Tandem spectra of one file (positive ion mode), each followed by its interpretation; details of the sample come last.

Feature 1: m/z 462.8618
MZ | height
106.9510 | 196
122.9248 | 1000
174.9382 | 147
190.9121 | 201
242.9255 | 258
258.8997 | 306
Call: Reads as inorganic or metal-containing ion. Retention 1.8 min.

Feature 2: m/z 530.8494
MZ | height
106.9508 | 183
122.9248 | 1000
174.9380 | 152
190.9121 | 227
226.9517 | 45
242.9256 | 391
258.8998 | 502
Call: Reads as inorganic or metal-containing ion. Retention 1.8 min.

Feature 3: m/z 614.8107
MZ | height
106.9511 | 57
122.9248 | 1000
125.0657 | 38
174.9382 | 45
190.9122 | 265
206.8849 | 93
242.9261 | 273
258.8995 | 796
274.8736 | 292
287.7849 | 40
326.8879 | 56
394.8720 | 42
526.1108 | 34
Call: Reads as inorganic or metal-containing ion. Retention 1.8 min.

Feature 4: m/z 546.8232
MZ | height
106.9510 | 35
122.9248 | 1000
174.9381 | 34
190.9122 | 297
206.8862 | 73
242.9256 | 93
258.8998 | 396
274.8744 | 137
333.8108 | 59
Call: Reads as inorganic or metal-containing ion. Retention 1.8 min.

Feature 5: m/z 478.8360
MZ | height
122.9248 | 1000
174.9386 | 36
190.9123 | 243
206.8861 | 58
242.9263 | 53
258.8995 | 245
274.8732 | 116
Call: Reads as inorganic or metal-containing ion. Retention 1.8 min.

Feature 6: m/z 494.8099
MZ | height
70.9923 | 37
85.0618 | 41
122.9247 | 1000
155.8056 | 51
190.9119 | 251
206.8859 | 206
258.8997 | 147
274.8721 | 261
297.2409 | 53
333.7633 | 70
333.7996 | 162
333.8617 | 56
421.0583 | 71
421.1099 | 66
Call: Reads as inorganic or metal-containing ion. Retention 1.8 min.

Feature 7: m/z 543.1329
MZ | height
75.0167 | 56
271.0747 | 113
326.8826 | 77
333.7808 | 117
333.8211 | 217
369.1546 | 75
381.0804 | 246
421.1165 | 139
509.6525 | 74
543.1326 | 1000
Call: Composition C21H28NaO15+; not identified further. This scan alone may not settle the call. Retention 1.8 min.

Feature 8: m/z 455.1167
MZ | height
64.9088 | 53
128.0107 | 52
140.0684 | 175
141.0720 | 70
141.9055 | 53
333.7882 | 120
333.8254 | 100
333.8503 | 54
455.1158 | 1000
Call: Composition C18H24NaO12+; not identified further. Another ion of the same compound would help confirm this. Retention 1.8 min.

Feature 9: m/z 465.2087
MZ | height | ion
98.0606 | 164 | C5H8NO+
116.0709 | 74 | C5H10NO2+
218.0812 | 30 | 
235.1078 | 199 | C12H15N2O3+
250.1071 | 37 | 
285.1447 | 52 | C13H21N2O5+ (loss of C6H12O6)
303.1552 | 1000 | C13H23N2O6+ (loss of C6H10O5)
465.2083 | 610 | C19H33N2O11+ (precursor)
Call: [M+H]+ of C19H32N2O11; a weak lead is COC1=C(NC(CCC(N)=O)COC2OC(CO)C(O)C(O)C2O)CC(O)(CO)CC1=O or something close to it. Retention 1.9 min.
Possible structures for C19H32N2O11 [M+H]+ (probability): COC1=C(NC(CCC(N)=O)COC2OC(CO)C(O)C(O)C2O)CC(O)(CO)CC1=O, p=0.38; COC1=C(NC(CCC(N)=O)COC2C(CO)OC(O)C(O)C2O)CC(O)(CO)CC1=O, p=0.18; COC1=C(NC(CO)CCC(N)=O)CC(CO)(OC2C(CO)OC(O)C(O)C2O)CC1=O, p=0.03; none of these, p=0.41

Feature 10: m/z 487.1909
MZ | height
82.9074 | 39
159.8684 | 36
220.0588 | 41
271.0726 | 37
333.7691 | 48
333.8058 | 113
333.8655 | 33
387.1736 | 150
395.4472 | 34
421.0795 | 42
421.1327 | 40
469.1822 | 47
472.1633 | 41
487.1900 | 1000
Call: Composition C19H32N2NaO11+; not identified further. Another ion of the same compound would help confirm this. Retention 1.9 min.

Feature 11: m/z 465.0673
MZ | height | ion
57.0344 | 52 | C3H5O+
71.0499 | 33 | 
97.0289 | 198 | C5H5O2+
99.0446 | 67 | C5H7O2+
127.0392 | 47 | C6H7O3+
259.0240 | 54 | C13H7O6+
277.0345 | 1000 | C13H9O7+ (loss of C7H8O6)
303.0139 | 517 | 
465.0674 | 89 | C20H17O13+ (precursor)
Call: [M+H-H2O]+ of C20H18O14; a weak lead is O=C1OCC2OC(O)C(OC(=O)c3cc(O)c(O)c(O)c3-c3c1cc(O)c(O)c3O)C(O)C2O or something close to it. Class: Tannins. Retention 1.9 min.
Possible structures for C20H18O14 [M+H-H2O]+ (probability): O=C1OCC2OC(O)C(O)C(OC(=O)c3cc(O)c(O)c(O)c3-c3c1cc(O)c(O)c3O)C2O, p=0.05; O=C1OCC2OC(O)C(OC(=O)c3cc(O)c(O)c(O)c3-c3c1cc(O)c(O)c3O)C(O)C2O, p=0.04; O=C1OC2C(O)OC(CO)C(O)C2OC(=O)c2cc(O)c(O)c(O)c2-c2c1cc(O)c(O)c2O, p=0.04; O=CC(O)C1OC(=O)c2cc(O)c(O)c(O)c2-c2c(cc(O)c(O)c2O)C(=O)OCC(O)C1O, p=0.04; O=C1OCC2OC(O)C(O)C(O)C2OC(=O)c2cc(O)c(O)c(O)c2-c2c1cc(O)c(O)c2O, p=0.04; none of these, p=0.79

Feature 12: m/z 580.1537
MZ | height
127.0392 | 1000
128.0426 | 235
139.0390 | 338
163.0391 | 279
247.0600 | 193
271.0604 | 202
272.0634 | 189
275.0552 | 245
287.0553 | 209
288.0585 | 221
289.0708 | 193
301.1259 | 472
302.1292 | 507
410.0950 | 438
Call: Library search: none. No confident formula. Fragments with one fitting formula: 127.0392 C6H7O3+. Retention 3.4 min.

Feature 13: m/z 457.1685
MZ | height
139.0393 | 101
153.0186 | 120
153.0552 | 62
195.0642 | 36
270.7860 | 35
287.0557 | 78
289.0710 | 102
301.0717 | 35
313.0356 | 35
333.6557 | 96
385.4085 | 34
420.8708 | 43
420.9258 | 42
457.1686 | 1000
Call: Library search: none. Candidate ion formulas, none certain: C25H29O6S+ 0.11. Fragments with one fitting formula: 153.0552 C8H9O3+, 139.0393 C7H7O3+. Retention 3.7 min.

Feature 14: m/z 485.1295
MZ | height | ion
85.0290 | 32 | 
97.0289 | 47 | C5H5O2+
109.0288 | 37 | 
127.0392 | 66 | C6H7O3+
153.0185 | 1000 | C7H5O4+
171.0290 | 228 | C7H7O5+
171.0654 | 44 | C8H11O4+
255.0497 | 31 | 
261.0761 | 47 | C14H13O5+
297.0609 | 188 | C13H13O8+ (loss of C8H12O5)
315.0710 | 72 | C13H15O9+ (loss of C8H10O4)
Call: [M+H]+ of C21H24O13; a weak lead is COc1cc(O)cc(OC)c1OC1OC(COC(=O)c2cc(O)c(O)c(O)c2)C(O)C(O)C1O or something close to it. Class: Organooxygen compounds. Retention 3.7 min.

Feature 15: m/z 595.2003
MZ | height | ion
127.0393 | 174 | C6H7O3+
139.0392 | 146 | C7H7O3+
163.0389 | 82 | C9H7O3+
185.0423 | 46 | C6H10NaO5+
247.0610 | 40 | C13H11O5+
271.0600 | 41 | C15H11O5+
275.0554 | 92 | C14H11O6+
287.0564 | 107 | C15H11O6+
333.6758 | 49 | 
368.1085 | 233 | C15H21NaO9+•
409.0912 | 59 | 
425.0876 | 49 | 
433.1454 | 127 | C20H26NaO9+ (loss of C6H10O5)
595.2001 | 1000 | C26H36NaO14+ (precursor)
Call: Best ion formula, uncertain: C26H36NaO14+. Retention 3.7 min.

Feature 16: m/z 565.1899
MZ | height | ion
185.0422 | 39 | C6H10NaO5+
205.0471 | 19 | C9H10NaO4+
206.0549 | 43 | C9H11NaO4+•
368.1081 | 323 | C15H21NaO9+•
369.1160 | 32 | C15H22NaO9+ (loss of C10H12O4)
385.1261 | 13 | C19H22NaO7+ (loss of C6H12O6)
403.1366 | 123 | C19H24NaO8+ (loss of C6H10O5)
565.1894 | 1000 | C25H34NaO13+ (precursor)
Call: Ion C25H34NaO13+, likely [M+Na]+ of C25H34O13; structure open. Retention 3.7 min.
Possible structures for C25H34O13 [M+Na]+ (probability): COc1cc(C(O)C(CO)Oc2c(O)cc(CCCO)cc2OC2OC(CO)C(O)C(O)C2O)ccc1O, p=0.13; none of these, p=0.87

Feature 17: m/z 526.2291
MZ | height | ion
137.0599 | 155 | C8H9O2+
151.0755 | 225 | C9H11O2+
175.0757 | 115 | C11H11O2+
271.0959 | 71 | C16H15O4+
273.1126 | 114 | C16H17O4+
299.1281 | 306 | C18H19O4+
317.1388 | 1000 | C18H21O5+
Call: [M+NH4]+ of C25H32O11; a weak lead is 4,7'-Epoxy-3'-methoxy-4',5,9,9'-lignanetetrol 9'-glucoside, COc1cc(C2Oc3c(O)cc(CCCO)cc3C2COC2OC(CO)C(O)C(O)C2O)ccc1O or something close to it. Class: 2-arylbenzofuran flavonoids. Retention 3.8 min.
Possible structures for C25H32O11 [M+NH4]+ (probability): 4,7'-Epoxy-3'-methoxy-4',5,9,9'-lignanetetrol 9'-glucoside, COc1cc(C2Oc3c(O)cc(CCCO)cc3C2COC2OC(CO)C(O)C(O)C2O)ccc1O, p=0.28; Massonianoside D, COc1cc(C2Oc3c(O)cc(CCCO)cc3C2CO)ccc1OC1OC(CO)C(O)C(O)C1O, p=0.04; none of these, p=0.68

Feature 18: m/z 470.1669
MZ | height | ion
97.0289 | 40 | 
127.0392 | 64 | C6H7O3+
145.0496 | 39 | 
153.0184 | 1000 | C7H5O4+
171.0289 | 310 | C7H7O5+
297.0605 | 307 | C13H13O8+ (loss of C8H15NO3)
315.0711 | 380 | C13H15O9+ (loss of C8H13NO2)
470.1730 | 114 | 
Call: [M+NH4]+ of C21H24O11; a weak lead is O=C(OCC1OC(Oc2ccc(CCO)cc2)C(O)C(O)C1O)c1cc(O)c(O)c(O)c1 or something close to it. Retention 3.8 min.
Possible structures for C21H24O11 [M+NH4]+ (probability): 6'-O-Galloylsalidroside, O=C(OCC1OC(OCCc2ccc(O)cc2)C(O)C(O)C1O)c1cc(O)c(O)c(O)c1, p=0.10; O=C(OCC1OC(Oc2ccc(CCO)cc2)C(O)C(O)C1O)c1cc(O)c(O)c(O)c1, p=0.10; none of these, p=0.80

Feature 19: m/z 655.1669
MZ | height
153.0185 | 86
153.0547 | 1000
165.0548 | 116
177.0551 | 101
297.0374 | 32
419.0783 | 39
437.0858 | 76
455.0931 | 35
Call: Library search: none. Candidate ion formulas, none certain: C33H35O10S2+ 0.16. Fragments with one fitting formula: 153.0547 C8H9O3+. Retention 4.0 min.

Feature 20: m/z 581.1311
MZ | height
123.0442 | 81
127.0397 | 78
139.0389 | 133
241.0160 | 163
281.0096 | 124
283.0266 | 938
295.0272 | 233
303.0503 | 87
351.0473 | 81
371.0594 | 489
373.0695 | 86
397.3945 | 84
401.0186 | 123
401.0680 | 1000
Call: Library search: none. No confident formula. Precursor loses C6H12O6 to 401.0680. Fragments with one fitting formula: 127.0397 C6H7O3+, 123.0442 C7H7O2+. Retention 4.0 min.

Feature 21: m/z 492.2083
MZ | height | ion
61.0292 | 39 | 
69.0341 | 41 | C4H5O+
85.0290 | 873 | C4H5O2+
91.0395 | 73 | C3H7O3+
97.0290 | 203 | C5H5O2+
99.0445 | 36 | 
109.0289 | 40 | C6H5O2+
123.0443 | 114 | C7H7O2+
127.0393 | 409 | C6H7O3+
145.0497 | 945 | C6H9O4+
151.0755 | 1000 | C9H11O2+
163.0602 | 240 | C6H11O5+
Call: [M+NH4]+ of C21H30O12; probably C=CCc1ccc(OC2OC(COC3OC(CO)C(O)C(O)C3O)C(O)C(O)C2O)c(O)c1 or a near isomer. Class: Organooxygen compounds. Retention 4.1 min.

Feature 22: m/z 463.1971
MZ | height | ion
85.0290 | 137 | C4H5O2+
137.0598 | 1000 | C8H9O2+
151.0751 | 181 | C9H11O2+
163.0751 | 106 | C10H11O2+
175.0755 | 165 | C11H11O2+
177.0544 | 81 | C10H9O3+
187.0757 | 86 | C12H11O2+
201.0914 | 75 | C13H13O2+
297.1122 | 99 | C18H17O4+ (loss of C6H14O5)
317.1385 | 96 | C18H21O5+ (loss of C6H10O4)
323.1284 | 107 | 
329.1380 | 93 | C19H21O5+ (loss of C5H10O4)
335.1270 | 87 | C21H19O4+ (loss of C3H12O5)
353.1380 | 259 | C21H21O5+ (loss of C3H10O4)
Call: Best ion formula, uncertain: C24H31O9+. Retention 4.2 min.

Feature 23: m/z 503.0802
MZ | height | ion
138.0573 | 24 | 
153.0185 | 30 | C7H5O4+
185.0425 | 256 | C6H10NaO5+
198.9305 | 26 | 
208.0944 | 23 | 
257.1660 | 24 | 
299.0609 | 31 | C9H15O11+
313.7845 | 25 | 
317.0822 | 39 | C20H13O4+ (loss of CH7NaO9)
340.0191 | 41 | C15H9NaO8+•
341.0276 | 264 | C15H10NaO8+ (loss of C6H10O5)
341.0660 | 42 | C18H13O7+ (loss of C3H7NaO6)
390.3123 | 23 | 
503.0790 | 1000 | C21H20NaO13+ (precursor)
Call: [M+Na]+ of C21H20O13; a weak lead is Myricetin-3-O-galactoside, O=c1c(OC2OC(CO)C(O)C(O)C2O)c(-c2cc(O)c(O)c(O)c2)oc2cc(O)cc(O)c12 or something close to it. Retention 4.2 min.
Possible structures for C21H20O13 [M+Na]+ (probability): Myricetin-3-O-galactoside, O=c1c(OC2OC(CO)C(O)C(O)C2O)c(-c2cc(O)c(O)c(O)c2)oc2cc(O)cc(O)c12, p=0.61; none of these, p=0.39

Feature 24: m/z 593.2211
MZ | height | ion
123.0444 | 35 | C7H7O2+
127.0397 | 33 | C6H7O3+
139.0388 | 28 | C7H7O3+
234.0860 | 71 | C11H15NaO4+•
247.0586 | 23 | C11H12NaO5+
303.0503 | 198 | C15H11O7+
333.6947 | 28 | 
333.7316 | 33 | 
351.1050 | 46 | C15H20NaO8+
365.1220 | 49 | 
396.1404 | 52 | 
431.1683 | 113 | C21H28NaO8+ (loss of C6H10O5)
441.0818 | 37 | 
593.2204 | 1000 | C27H38NaO13+ (precursor)
Call: Best ion formula, uncertain: C27H38NaO13+. Retention 4.3 min.

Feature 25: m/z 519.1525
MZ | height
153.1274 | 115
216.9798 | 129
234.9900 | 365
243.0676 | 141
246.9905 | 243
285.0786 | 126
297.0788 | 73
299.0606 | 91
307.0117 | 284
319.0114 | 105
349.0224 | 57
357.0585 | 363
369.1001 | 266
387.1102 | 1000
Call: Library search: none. No confident formula. Precursor loses C5H8O4 to 387.1102. Retention 4.3 min.

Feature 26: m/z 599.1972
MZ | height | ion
107.0495 | 964 | C7H7O+
301.0711 | 365 | C16H13O6+
329.1023 | 374 | C18H17O6+
341.1010 | 500 | C19H17O6+
353.1021 | 729 | 
365.1019 | 476 | 
383.1130 | 765 | 
395.1128 | 1000 | 
407.1123 | 714 | 
419.1127 | 562 | C24H19O7+ (loss of C3H16O8)
431.1354 | 779 | C22H23O9+ (loss of C5H12O6)
449.1233 | 439 | C25H21O8+ (loss of C2H14O7)
461.1242 | 431 | 
497.1442 | 418 | C26H25O10+ (loss of CH10O5)
Call: Composition C27H35O15+; not identified further. Class: Linear 1,3-diarylpropanoids. Retention 4.4 min.

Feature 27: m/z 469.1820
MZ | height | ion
81.0342 | 138 | C5H5O+
99.0445 | 62 | C5H7O2+
109.0288 | 68 | C6H5O2+
191.0815 | 642 | C10H11N2O2+
289.1180 | 224 | C15H17N2O4+ (loss of C6H12O6)
307.1288 | 1000 | C15H19N2O5+ (loss of C6H10O5)
325.1396 | 884 | C15H21N2O6+ (loss of C6H8O4)
331.1291 | 197 | C17H19N2O5+ (loss of C4H10O5)
349.1397 | 149 | C17H21N2O6+ (loss of C4H8O4)
389.1695 | 92 | C20H25N2O6+ (loss of CH4O4)
397.1394 | 149 | C21H21N2O6+ (loss of H8O4)
415.1502 | 249 | C21H23N2O7+ (loss of 3 H2O)
433.1605 | 282 | C21H25N2O8+ (loss of 2 H2O)
451.1705 | 229 | C21H27N2O9+ (loss of H2O)
Call: Best ion formula, uncertain: C21H29N2O10+. Retention 4.4 min.

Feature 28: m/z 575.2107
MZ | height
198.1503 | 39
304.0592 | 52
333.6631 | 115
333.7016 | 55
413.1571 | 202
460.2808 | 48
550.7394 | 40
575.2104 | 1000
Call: Best ion formula, uncertain: C27H36NaO12+. Retention 4.4 min.

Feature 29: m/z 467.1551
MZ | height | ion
85.0291 | 50 | C4H5O2+
153.0186 | 199 | C7H5O4+
153.0547 | 1000 | C8H9O3+
165.0548 | 253 | C9H9O3+
303.0501 | 125 | C15H11O7+ (loss of C7H16O4)
304.0536 | 99 | 
305.0556 | 264 | 
305.1021 | 111 | C16H17O6+ (loss of C6H10O5)
Call: Ion C22H27O11+, likely [M+H]+ of C22H26O11; structure open. This scan alone may not settle the call. Retention 4.5 min.

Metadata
Sample origin: Hamamelis vernalis
Mass spectrometer: Orbitrap Fusion
Setting: botanical garden, adult live plants
Material: stem
Title: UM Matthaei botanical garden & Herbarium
